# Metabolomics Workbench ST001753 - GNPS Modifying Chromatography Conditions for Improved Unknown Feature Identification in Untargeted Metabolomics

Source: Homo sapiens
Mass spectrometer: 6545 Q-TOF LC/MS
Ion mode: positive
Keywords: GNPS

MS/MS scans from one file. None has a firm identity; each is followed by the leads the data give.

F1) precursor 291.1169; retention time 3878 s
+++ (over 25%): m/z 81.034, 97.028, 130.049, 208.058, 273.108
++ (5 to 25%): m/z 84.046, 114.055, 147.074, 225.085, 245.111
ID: Ion C11H19N2O7+, likely [M+H]+ of C11H18N2O7; structure open. Likely class: Carboxylic acids and derivatives. (p = 0.71).
Assigned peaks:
81.034 C5H5O+
84.046 C4H6NO+
97.028 C5H5O2+ (C6H14N2O5 lost)
114.055 C5H8NO2+ (C6H11NO5 lost)
130.049 C5H8NO3+ (C6H11NO4 lost)
225.085 C10H13N2O4+ (CH6O3 lost)
245.111 C10H17N2O5+ (CH2O2 lost)
273.108 C11H17N2O6+ (H2O lost)
Ranked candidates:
Chrysopine, NC(=O)CCC1NCC2(OCC(O)C(O)C2O)OC1=O as [M+H]+, p=0.25
NC(=O)CCC(NCC(=O)C(O)C(O)C(O)CO)C(=O)O as [M+H-H2O]+, p=0.21
something else, p=0.54

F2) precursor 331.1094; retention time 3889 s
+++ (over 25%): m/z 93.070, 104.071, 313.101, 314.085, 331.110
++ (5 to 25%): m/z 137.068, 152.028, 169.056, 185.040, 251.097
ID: Precursor loses NH3 to 314.085, H2O to 313.101, C6H10O5 to 169.056. Fragments with one fitting formula: 104.071 C4H10NO2+, 93.070 C7H9+. No confident formula. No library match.

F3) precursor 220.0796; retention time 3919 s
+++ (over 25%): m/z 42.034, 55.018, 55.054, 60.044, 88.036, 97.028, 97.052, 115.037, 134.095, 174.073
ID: Precursor loses CH2O2 to 174.073. Tentative formulas, best first: C8H14NO6+ 0.75. If right, neutral C8H13NO6, [M+H]+. Assuming C8H14NO6+: fragment formulas: 115.037 C5H7O3+, 97.028 C5H5O2+, 60.044 C2H6NO+, 55.054 C4H7+, 55.018 C3H3O+, 42.034 C2H4N+. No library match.

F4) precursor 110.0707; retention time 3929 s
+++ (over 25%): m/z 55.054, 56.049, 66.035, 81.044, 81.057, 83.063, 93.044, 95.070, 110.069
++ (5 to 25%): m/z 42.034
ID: Ion C5H8N3+, likely [M+H]+ of C5H7N3; structure open. A better scan would help confirm this. (p = 0.89).
Assigned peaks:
42.034 C2H4N+ (C3H4N2 lost)
55.054 C4H7+ (CHN3 lost)
56.049 C3H6N+ (C2H2N2 lost)
66.035 C4H4N+ (CH4N2 lost)
81.044 C4H5N2+ (CH3N lost)
93.044 C5H5N2+ (NH3 lost)
Ranked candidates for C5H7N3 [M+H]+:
2-(1H-imidazol-5-yl)ethenamine, NC=Cc1cnc[nH]1, p=0.06
3,4-diaminopyridine, N=c1cc[nH]cc1N, p=0.05
5-ethenyl-1H-imidazol-4-amine, C=Cc1[nH]cnc1N, p=0.03
something else, p=0.86

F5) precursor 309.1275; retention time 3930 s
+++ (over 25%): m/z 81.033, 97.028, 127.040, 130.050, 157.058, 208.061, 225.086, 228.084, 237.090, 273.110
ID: Ion C11H21N2O8+, likely [M+H]+ of C11H20N2O8; structure open. Likely class: Carboxylic acids and derivatives. A better scan would help confirm this. (p = 0.93).
Assigned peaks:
81.033 C5H5O+
97.028 C5H5O2+
127.040 C6H7O3+ (C5H14N2O5 lost)
130.050 C5H8NO3+ (C6H13NO5 lost)
208.061 C10H10NO4+ (CH11NO4 lost)
225.086 C10H13N2O4+ (CH8O4 lost)
273.110 C11H17N2O6+ (2 H2O lost)
Ranked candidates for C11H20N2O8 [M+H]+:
NC(=O)CCC(NCC(=O)C(O)C(O)C(O)CO)C(=O)O, p=0.40
NC(=O)CCC(NC(C=O)C(O)C(O)C(O)CO)C(=O)O (in silico), p=0.03
something else, p=0.57

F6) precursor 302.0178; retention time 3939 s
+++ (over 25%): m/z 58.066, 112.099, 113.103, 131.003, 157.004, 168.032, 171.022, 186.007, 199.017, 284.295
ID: Fragments with one fitting formula: 58.066 C3H8N+. No confident formula. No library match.

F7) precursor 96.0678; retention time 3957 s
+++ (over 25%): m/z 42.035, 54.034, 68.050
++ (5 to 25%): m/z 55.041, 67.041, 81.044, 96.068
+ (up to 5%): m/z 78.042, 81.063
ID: Fragments with one fitting formula: 68.050 C4H6N+, 54.034 C3H4N+, 42.035 C2H4N+. No confident formula. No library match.

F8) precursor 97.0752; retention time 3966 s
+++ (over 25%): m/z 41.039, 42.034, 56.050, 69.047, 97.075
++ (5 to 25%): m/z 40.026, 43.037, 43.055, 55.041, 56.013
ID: Best ion formula, uncertain: C5H9N2+. (p = 0.89).
Assigned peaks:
41.039 C3H5+ (C2H4N2 lost)
42.034 C2H4N+ (C3H5N lost)
43.055 C3H7+ (C2H2N2 lost)
56.050 C3H6N+ (C2H3N lost)
97.075 C5H9N2+ (precursor)

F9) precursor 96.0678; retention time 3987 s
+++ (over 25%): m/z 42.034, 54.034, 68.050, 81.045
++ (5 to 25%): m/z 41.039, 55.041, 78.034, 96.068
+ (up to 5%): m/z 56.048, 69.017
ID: Fragments with one fitting formula: 68.050 C4H6N+, 54.034 C3H4N+, 42.034 C2H4N+, 41.039 C3H5+. No confident formula. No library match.

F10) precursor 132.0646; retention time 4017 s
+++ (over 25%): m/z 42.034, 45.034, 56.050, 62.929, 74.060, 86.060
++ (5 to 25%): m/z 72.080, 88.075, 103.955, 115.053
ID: Ion C5H10NO3+, likely [M+H]+ of C5H9NO3; structure open. (p = 0.92).
Assigned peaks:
42.034 C2H4N+ (C3H6O3 lost)
45.034 C2H5O+ (C3H5NO2 lost)
56.050 C3H6N+ (C2H4O3 lost)
74.060 C3H8NO+ (C2H2O2 lost)
86.060 C4H8NO+ (CH2O2 lost)
88.075 C4H10NO+ (CO2 lost)
Ranked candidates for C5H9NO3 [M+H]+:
3-(2-hydroxyethyl)-1,3-oxazolidin-5-one, O=C1CN(CCO)CO1, p=0.08
3-(2-hydroxyethyl)-1,3-oxazolidin-4-one, O=C1COCN1CCO, p=0.05
something else, p=0.87

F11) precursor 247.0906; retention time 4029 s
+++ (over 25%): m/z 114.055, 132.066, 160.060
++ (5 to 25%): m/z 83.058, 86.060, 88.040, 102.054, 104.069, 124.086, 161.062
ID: Ion C9H15N2O6+, likely [M+H]+ of C9H14N2O6; structure open. Likely class: Carboxylic acids and derivatives. (p = 0.73).
Assigned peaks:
86.060 C4H8NO+ (C5H7NO5 lost)
88.040 C3H6NO2+ (C6H9NO4 lost)
102.054 C4H8NO2+ (C5H7NO4 lost)
104.069 C4H10NO2+ (C5H5NO4 lost)
114.055 C5H8NO2+ (C4H7NO4 lost)
132.066 C5H10NO3+ (C4H5NO3 lost)
160.060 C6H10NO4+ (C3H5NO2 lost)
Ranked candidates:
O=C(O)CN(CO)CCN(CC(=O)O)CC(=O)O as [M+H-H2O]+, p=0.17
O=C(O)CN(CCN1COC(=O)C1)CC(=O)O as [M+H]+ (in silico), p=0.11
C=[N+](CCN(CC(=O)O)CC(=O)O)CC(=O)O as [M]+, p=0.04
something else, p=0.68

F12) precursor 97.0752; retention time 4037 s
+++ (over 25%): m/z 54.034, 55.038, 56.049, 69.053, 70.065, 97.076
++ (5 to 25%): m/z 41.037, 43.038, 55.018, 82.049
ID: Composition C5H9N2+; not identified further.

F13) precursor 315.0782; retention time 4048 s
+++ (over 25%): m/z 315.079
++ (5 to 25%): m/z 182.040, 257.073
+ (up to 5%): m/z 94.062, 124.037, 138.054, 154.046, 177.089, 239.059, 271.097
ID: [M+Na]+ of C10H16N2O8, probably EDTA, O=C(O)CN(CCN(CC(=O)O)CC(=O)O)CC(=O)O. Likely class: Carboxylic acids and derivatives. (p = 0.86).
Assigned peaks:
94.062 C4H9NNa+
124.037 C4H7NNaO2+ (C6H9NO6 lost)
154.046 C5H9NNaO3+ (C5H7NO5 lost)
177.089 C9H14NaO2+ (CH2N2O6 lost)
182.040 C6H9NNaO4+ (C4H7NO4 lost)
257.073 C8H14N2NaO6+ (C2H2O2 lost)
315.079 C10H16N2NaO8+ (precursor)
Ranked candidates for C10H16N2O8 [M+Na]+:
EDTA, O=C(O)CN(CCN(CC(=O)O)CC(=O)O)CC(=O)O, p=0.86
something else, p=0.14

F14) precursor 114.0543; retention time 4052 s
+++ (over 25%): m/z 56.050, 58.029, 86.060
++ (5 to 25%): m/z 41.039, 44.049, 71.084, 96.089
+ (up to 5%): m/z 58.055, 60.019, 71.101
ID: Ion C5H8NO2+, likely [M+H]+ of C5H7NO2; structure open. (p = 0.84).
Assigned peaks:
41.039 C3H5+ (C2H3NO2 lost)
44.049 C2H6N+ (C3H2O2 lost)
56.050 C3H6N+ (C2H2O2 lost)
58.029 C2H4NO+ (C3H4O lost)
86.060 C4H8NO+ (CO lost)
Ranked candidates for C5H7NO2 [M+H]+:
N-Methylsuccinimide, CN1C(=O)CCC1=O, p=0.34
2-ethylidene-1,3-oxazolidin-4-one, CC=C1NC(=O)CO1, p=0.03
something else, p=0.63

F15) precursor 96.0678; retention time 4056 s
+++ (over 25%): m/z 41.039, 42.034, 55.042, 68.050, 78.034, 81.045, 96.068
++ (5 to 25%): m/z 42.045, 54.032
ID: Fragments with one fitting formula: 81.045 C4H5N2+, 68.050 C4H6N+, 42.034 C2H4N+, 41.039 C3H5+. No confident formula. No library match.

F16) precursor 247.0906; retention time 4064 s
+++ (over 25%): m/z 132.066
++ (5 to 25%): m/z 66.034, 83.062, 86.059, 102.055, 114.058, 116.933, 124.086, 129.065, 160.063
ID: Ion C9H15N2O6+, likely [M+H]+ of C9H14N2O6; structure open. Likely class: Carboxylic acids and derivatives. (p = 0.74).
Assigned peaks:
66.034 C4H4N+ (C5H11NO6 lost)
83.062 C4H7N2+ (C5H8O6 lost)
86.059 C4H8NO+ (C5H7NO5 lost)
102.055 C4H8NO2+ (C5H7NO4 lost)
129.065 C5H9N2O2+ (C4H6O4 lost)
132.066 C5H10NO3+ (C4H5NO3 lost)
Ranked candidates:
O=C(O)CN(CO)CCN(CC(=O)O)CC(=O)O as [M+H-H2O]+, p=0.17
O=C(O)CN(CCN1COC(=O)C1)CC(=O)O as [M+H]+ (in silico), p=0.11
C=[N+](CCN(CC(=O)O)CC(=O)O)CC(=O)O as [M]+, p=0.04
something else, p=0.68

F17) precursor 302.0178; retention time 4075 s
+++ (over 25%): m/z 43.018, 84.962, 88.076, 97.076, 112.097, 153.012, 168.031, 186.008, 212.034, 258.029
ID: Precursor loses CO2 to 258.029. Fragments with one fitting formula: 97.076 C5H9N2+, 88.076 C4H10NO+, 43.018 C2H3O+. No confident formula. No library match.

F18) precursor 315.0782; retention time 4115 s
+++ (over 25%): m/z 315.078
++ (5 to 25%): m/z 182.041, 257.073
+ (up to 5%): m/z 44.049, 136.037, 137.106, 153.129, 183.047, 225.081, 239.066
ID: [M+Na]+ of C10H16N2O8, probably EDTA, O=C(O)CN(CCN(CC(=O)O)CC(=O)O)CC(=O)O. Likely class: Carboxylic acids and derivatives. (p = 0.88).
Assigned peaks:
44.049 C2H6N+
136.037 C5H7NNaO2+ (C5H9NO6 lost)
182.041 C6H9NNaO4+ (C4H7NO4 lost)
239.066 C10H11N2O5+ (H5NaO3 lost)
257.073 C8H14N2NaO6+ (C2H2O2 lost)
315.078 C10H16N2NaO8+ (precursor)
Ranked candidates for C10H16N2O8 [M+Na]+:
EDTA, O=C(O)CN(CCN(CC(=O)O)CC(=O)O)CC(=O)O, p=0.88
something else, p=0.12

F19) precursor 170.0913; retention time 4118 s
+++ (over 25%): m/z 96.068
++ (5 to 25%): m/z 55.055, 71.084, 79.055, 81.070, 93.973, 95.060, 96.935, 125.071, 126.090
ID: [M+H]+ of C7H11N3O2, probably 3-methylhistidine, Cn1cncc1CC(N)C(=O)O. Likely class: Carboxylic acids and derivatives. (p = 0.72).
Assigned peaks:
55.055 C4H7+ (C3H5N3O2 lost)
79.055 C6H7+ (CH5N3O2 lost)
81.070 C6H9+ (CH3N3O2 lost)
95.060 C5H7N2+ (*Cc1cncn1C)
125.071 C6H9N2O+ (CH3NO lost)
Ranked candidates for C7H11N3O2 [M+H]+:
3-methylhistidine, Cn1cncc1CC(N)C(=O)O, p=0.72
1-Methyl-L-histidine, Cn1cnc(CC(N)C(=O)O)c1, p=0.09
something else, p=0.19

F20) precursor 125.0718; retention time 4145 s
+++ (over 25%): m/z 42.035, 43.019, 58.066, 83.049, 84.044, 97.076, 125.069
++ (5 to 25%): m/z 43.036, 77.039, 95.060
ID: Best ion formula, uncertain: C6H9N2O+. A better scan would help confirm this. (p = 0.88).
Assigned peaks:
42.035 C2H4N+ (C4H5NO lost)
43.019 C2H3O+ (C4H6N2 lost)
58.066 C3H8N+ (C3HNO lost)
83.049 C5H7O+ (CH2N2 lost)
84.044 C4H6NO+ (C2H3N lost)
95.060 C5H7N2+ (CH2O lost)
97.076 C5H9N2+ (CO lost)

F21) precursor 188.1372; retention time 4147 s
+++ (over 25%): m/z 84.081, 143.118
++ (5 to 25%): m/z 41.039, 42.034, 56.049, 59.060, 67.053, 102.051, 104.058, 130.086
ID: Tentatively NIL, CC(=N)NCCCCC(N)C(=O)O (C8H17N3O2, [M+H]+). Likely class: Carboxylic acids and derivatives. (p = 0.57).
Assigned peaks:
41.039 C3H5+ (C5H13N3O2 lost)
42.034 C2H4N+ (C6H14N2O2 lost)
56.049 C3H6N+ (C5H12N2O2 lost)
59.060 C2H7N2+ (C6H11NO2 lost)
67.053 C5H7+ (C3H11N3O2 lost)
84.081 C5H10N+ (C3H8N2O2 lost)
130.086 C6H12NO2+ (C2H6N2 lost)
143.118 C7H15N2O+ (CH3NO lost)
Ranked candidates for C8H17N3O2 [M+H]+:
NIL, CC(=N)NCCCCC(N)C(=O)O, p=0.57
something else, p=0.43

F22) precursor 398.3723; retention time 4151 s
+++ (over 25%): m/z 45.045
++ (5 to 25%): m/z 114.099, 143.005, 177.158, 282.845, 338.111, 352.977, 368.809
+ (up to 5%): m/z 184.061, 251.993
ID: Tentative formulas, best first: C23H48N3O2+ 0.13. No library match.

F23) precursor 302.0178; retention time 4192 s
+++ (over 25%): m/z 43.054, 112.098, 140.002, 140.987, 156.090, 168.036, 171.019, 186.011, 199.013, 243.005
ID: Fragments with one fitting formula: 43.054 C3H7+. Tentative formulas, best first: C11H13ClN3OS2+ 0.18. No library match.

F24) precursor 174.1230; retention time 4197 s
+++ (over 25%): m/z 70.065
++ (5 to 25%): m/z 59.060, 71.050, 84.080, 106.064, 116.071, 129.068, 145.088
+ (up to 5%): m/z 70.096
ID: Tentatively NIO, CC(=N)NCCCC(N)C(=O)O (C7H15N3O2, [M+H]+). Likely class: Carboxylic acids and derivatives. (p = 0.60).
Assigned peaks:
59.060 C2H7N2+ (C5H9NO2 lost)
70.065 C4H8N+ (C3H8N2O2 lost)
71.050 C4H7O+ (C3H9N3O lost)
84.080 C5H10N+ (C2H6N2O2 lost)
116.071 C5H10NO2+ (C2H6N2 lost)
Ranked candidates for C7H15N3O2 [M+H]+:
NIO, CC(=N)NCCCC(N)C(=O)O, p=0.60
5-amino-2-(2-aminoethylideneamino)pentanoic acid, NCC=NC(CCCN)C(=O)O, p=0.03
something else, p=0.37

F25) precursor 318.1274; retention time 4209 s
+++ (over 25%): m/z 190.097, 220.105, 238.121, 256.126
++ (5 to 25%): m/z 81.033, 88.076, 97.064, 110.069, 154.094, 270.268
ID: Fragments with one fitting formula: 88.076 C4H10NO+. Tentative formulas, best first: C12H20N3O7+ 0.25; C16H20N3O2S+ 0.15. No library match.

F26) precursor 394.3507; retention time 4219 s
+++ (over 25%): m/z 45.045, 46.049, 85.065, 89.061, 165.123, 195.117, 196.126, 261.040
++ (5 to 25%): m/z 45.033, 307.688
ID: Fragments with one fitting formula: 89.061 C4H9O2+, 45.033 C2H5O+. Commonly read as 89.061 (polyethylene glycol unit), though other structures fit. No confident formula. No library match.

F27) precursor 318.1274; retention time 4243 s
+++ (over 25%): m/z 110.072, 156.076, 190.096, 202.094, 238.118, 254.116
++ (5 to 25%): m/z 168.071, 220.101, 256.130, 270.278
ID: Best ion formula, uncertain: C12H20N3O7+. The call may need more than this one scan. (p = 0.53).
Assigned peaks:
110.072 C5H8N3+
156.076 C6H10N3O2+ (C6H10O5 lost)
190.096 C10H12N3O+ (C2H8O6 lost)
238.118 C11H16N3O3+ (CH4O4 lost)
256.130 C11H18N3O4+ (CH2O3 lost)
Ranked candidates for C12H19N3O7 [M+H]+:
N-(1-Deoxy-1-fructosyl)histidine, O=C(O)C(Cc1c[nH]cn1)NCC1(O)OC(CO)C(O)C1O, p=0.10
<small>D</small>-Fructose-<small>L</small>-histidine, O=C(O)C(Cc1cnc[nH]1)NCC(=O)C(O)C(O)C(O)CO, p=0.09
something else, p=0.81

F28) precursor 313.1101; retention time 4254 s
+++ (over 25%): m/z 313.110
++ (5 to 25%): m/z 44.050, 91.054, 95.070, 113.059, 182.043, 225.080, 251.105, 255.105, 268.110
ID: Fragments with one fitting formula: 91.054 C7H7+, 44.050 C2H6N+. Commonly read as 91.054 (benzyl or tropylium), though other structures fit. No confident formula. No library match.

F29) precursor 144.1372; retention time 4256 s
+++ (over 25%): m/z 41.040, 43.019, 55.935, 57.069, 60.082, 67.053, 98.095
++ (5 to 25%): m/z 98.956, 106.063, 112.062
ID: Ion C8H18NO+, likely [M]+ of C8H18NO; structure open. (p = 0.71).
Assigned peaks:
41.040 C3H5+ (C5H13NO lost)
43.019 C2H3O+ (C6H15N lost)
57.069 C4H9+ (C4H9NO lost)
67.053 C5H7+ (C3H11NO lost)
98.095 C6H12N+ (C2H6O lost)
Ranked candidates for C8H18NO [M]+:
trimethyl(oxolan-2-ylmethyl)azanium, C[N+](C)(C)CC1CCCO1, p=0.07
trimethyl(5-oxopentyl)azanium, C[N+](C)(C)CCCCC=O, p=0.03
something else, p=0.90

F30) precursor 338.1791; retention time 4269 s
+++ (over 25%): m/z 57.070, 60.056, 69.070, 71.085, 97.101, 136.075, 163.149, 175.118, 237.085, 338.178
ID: Fragments with one fitting formula: 163.149 C12H19+, 97.101 C7H13+, 71.085 C5H11+, 69.070 C5H9+, 57.070 C4H9+. No confident formula. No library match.

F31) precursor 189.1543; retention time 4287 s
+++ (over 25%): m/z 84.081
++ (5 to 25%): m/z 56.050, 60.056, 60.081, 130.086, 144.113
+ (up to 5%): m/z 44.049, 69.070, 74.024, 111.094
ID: No confident formula. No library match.

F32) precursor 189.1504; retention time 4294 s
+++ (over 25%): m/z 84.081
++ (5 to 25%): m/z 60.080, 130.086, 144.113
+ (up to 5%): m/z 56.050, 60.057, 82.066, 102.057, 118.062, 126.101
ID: No confident formula. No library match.

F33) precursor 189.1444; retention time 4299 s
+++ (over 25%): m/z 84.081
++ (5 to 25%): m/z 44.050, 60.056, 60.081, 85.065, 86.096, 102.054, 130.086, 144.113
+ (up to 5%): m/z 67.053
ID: Fragments with one fitting formula: 84.081 C5H10N+, 44.050 C2H6N+. Commonly read as 84.081 (lysine or pipecolate immonium), though other structures fit. No confident formula. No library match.

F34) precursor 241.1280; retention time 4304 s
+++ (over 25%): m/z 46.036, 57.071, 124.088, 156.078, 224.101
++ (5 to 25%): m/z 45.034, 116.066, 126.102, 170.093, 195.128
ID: Ion C10H17N4O3+, likely [M+H]+ of C10H16N4O3; structure open. (p = 0.84).
Assigned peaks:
45.034 C2H5O+ (C8H12N4O2 lost)
57.071 C4H9+ (C6H8N4O3 lost)
124.088 C6H10N3+ (C4H7NO3 lost)
126.102 C6H12N3+ (C4H5NO3 lost)
156.078 C6H10N3O2+ (C4H7NO lost)
170.093 C7H12N3O2+ (C3H5NO lost)
224.101 C10H14N3O3+ (NH3 lost)
Ranked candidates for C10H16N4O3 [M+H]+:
Balenine, Cn1cnc(CC(NC(=O)CCN)C(=O)O)c1, p=0.09
Homocarnosine, NCCCC(=O)NC(Cc1cnc[nH]1)C(=O)O, p=0.07
Anserine, Cn1cncc1CC(NC(=O)CCN)C(=O)O, p=0.05
something else, p=0.79
